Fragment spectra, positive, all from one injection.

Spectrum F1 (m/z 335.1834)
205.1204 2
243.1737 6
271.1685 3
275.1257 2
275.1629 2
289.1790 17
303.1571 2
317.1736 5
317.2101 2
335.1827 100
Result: Ion formula C19H27O5+; adduct and structure open. This scan alone may not settle the call. Confidence 0.92. tR 6.8 min.
Peaks: 335.1827 = precursor | 317.1736 = C19H25O4+ | 303.1571 = C18H23O4+ | 289.1790 = C18H25O3+ | 275.1629 = C17H23O3+ | 275.1257 = C16H19O4+ | 271.1685 = C18H23O2+ | 243.1737 = C17H23O+

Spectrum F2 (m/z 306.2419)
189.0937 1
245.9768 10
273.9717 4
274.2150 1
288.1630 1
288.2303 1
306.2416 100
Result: Tentative composition C19H32NO2+. tR 6.8 min.

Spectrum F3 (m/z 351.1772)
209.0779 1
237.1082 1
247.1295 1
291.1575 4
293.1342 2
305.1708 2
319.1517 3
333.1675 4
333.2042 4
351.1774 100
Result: Tentative composition C17H28NaO6+. This scan alone may not settle the call. Confidence 0.76. tR 6.8 min.
Peaks: 351.1774 = precursor | 333.1675 = C17H26NaO5+ | 319.1517 = C16H24NaO5+ | 305.1708 = C16H26NaO4+ | 293.1342 = C14H22NaO5+ | 291.1575 = C17H23O4+ | 247.1295 = C13H20NaO3+ | 237.1082 = C11H18NaO4+ | 209.0779 = C9H14NaO4+

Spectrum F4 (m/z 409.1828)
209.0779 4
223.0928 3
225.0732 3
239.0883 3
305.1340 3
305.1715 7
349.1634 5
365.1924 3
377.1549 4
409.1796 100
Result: Tentative composition C19H30NaO8+. Confidence 0.56. tR 6.8 min.
Peaks: 409.1796 = precursor | 377.1549 = C18H26NaO7+ | 365.1924 = C18H30NaO6+ | 349.1634 = C19H25O6+ | 305.1715 = C16H26NaO4+ | 305.1340 = C15H22NaO5+ | 239.0883 = C10H16NaO5+ | 225.0732 = C9H14NaO5+ | 223.0928 = C10H16NaO4+ | 209.0779 = C9H14NaO4+

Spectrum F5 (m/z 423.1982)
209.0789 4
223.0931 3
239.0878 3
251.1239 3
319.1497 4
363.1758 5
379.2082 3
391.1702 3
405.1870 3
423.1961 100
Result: Tentative composition C20H32NaO8+. Confidence 0.87. tR 6.8 min.
Peaks: 423.1961 = precursor | 405.1870 = C20H30NaO7+ | 391.1702 = C19H28NaO7+ | 379.2082 = C19H32NaO6+ | 363.1758 = C18H28NaO6+ | 319.1497 = C16H24NaO5+ | 251.1239 = C12H20NaO4+ | 239.0878 = C10H16NaO5+ | 223.0931 = C10H16NaO4+

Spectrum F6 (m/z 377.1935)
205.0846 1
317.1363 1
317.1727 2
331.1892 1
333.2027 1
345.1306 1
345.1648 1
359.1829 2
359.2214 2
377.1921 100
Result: Tentative composition C19H30NaO6+. Confidence 0.59. tR 6.9 min.
Peaks: 377.1921 = precursor | 359.1829 = C19H28NaO5+ | 345.1648 = C18H26NaO5+ | 333.2027 = C18H30NaO4+ | 317.1363 = C16H22NaO5+ | 205.0846 = C12H13O3+

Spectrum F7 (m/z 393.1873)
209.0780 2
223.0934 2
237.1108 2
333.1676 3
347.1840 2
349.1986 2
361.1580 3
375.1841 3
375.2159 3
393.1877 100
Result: C19H30NaO7+; most likely C19H30O7 as [M+Na]+. No structure assigned. Confidence 0.71. tR 7.0 min.
Peaks: 393.1877 = precursor | 349.1986 = C18H30NaO5+ | 237.1108 = C13H17O4+ | 223.0934 = C10H16NaO4+ | 209.0780 = C9H14NaO4+

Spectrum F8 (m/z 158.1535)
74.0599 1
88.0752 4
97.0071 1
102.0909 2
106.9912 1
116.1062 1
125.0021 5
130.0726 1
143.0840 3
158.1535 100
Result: C9H20NO+; most likely C9H19NO as [M+H]+. No structure assigned. tR 7.0 min.

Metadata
Source given for the study: environmental samples
Instrument: LTQ Orbitrap Elite
Preparation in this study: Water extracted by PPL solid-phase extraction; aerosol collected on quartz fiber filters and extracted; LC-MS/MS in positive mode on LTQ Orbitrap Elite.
Setting: coastal air
Material: aerosol
Latitude and longitude as deposited: 32.63 N, 117.14 W
Method: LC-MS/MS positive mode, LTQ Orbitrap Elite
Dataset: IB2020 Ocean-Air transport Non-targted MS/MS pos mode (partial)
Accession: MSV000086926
